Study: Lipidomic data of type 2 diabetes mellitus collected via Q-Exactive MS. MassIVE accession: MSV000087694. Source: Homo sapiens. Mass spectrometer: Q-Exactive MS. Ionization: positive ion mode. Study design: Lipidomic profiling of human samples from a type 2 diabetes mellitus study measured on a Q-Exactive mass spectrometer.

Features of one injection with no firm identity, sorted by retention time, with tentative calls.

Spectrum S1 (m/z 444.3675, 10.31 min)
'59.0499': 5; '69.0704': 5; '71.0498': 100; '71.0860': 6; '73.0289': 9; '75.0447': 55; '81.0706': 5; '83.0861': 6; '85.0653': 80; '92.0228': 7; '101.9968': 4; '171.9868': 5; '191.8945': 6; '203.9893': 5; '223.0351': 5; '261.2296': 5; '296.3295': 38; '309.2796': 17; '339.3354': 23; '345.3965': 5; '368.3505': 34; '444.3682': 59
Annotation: Ranked ion formulas (unconfirmed): C25H50NO5+ 0.87. Assuming C25H50NO5+: fragments: 309.2796 C20H37O2+, 85.0653 C5H9O+, 83.0861 C6H11+, 81.0706 C6H9+, 75.0447 C3H7O2+, 73.0289 C3H5O2+, 71.0860 C5H11+, 71.0498 C4H7O+, 69.0704 C5H9+, 59.0499 C3H7O+. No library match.

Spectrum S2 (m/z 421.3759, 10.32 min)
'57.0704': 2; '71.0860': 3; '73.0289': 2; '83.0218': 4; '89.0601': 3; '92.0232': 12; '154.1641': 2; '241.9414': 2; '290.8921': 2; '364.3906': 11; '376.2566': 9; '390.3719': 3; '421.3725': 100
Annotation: Small ions: 89.0601 C4H9O2+, 73.0289 C3H5O2+, 71.0860 C5H11+, 57.0704 C4H9+. Commonly read as 89.0601 (polyethylene glycol unit), though other structures fit. No formula scored well. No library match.

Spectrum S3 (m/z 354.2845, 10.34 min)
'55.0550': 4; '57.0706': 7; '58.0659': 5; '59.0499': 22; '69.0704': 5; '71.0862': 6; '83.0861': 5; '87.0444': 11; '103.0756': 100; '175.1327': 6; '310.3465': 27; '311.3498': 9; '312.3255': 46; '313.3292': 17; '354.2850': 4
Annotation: Ion C17H40NO6+, likely [M+NH4]+ of C17H36O6; structure open. Likely class: Organooxygen compounds. A better scan would help confirm this.
Peak formulas, by exact mass: 57.0706: C4H9+; 59.0499: C3H7O+; 69.0704: C5H9+; 71.0862: C5H11+; 83.0861: C6H11+; 87.0444: C4H7O2+; 103.0756: C5H11O2+; 175.1327: C9H19O3+; 354.2850: precursor
Chance of each structure for C17H36O6 [M+NH4]+: CCCCOCCOCCOCOCCOCCOCCCC (0.38); something else (0.62)
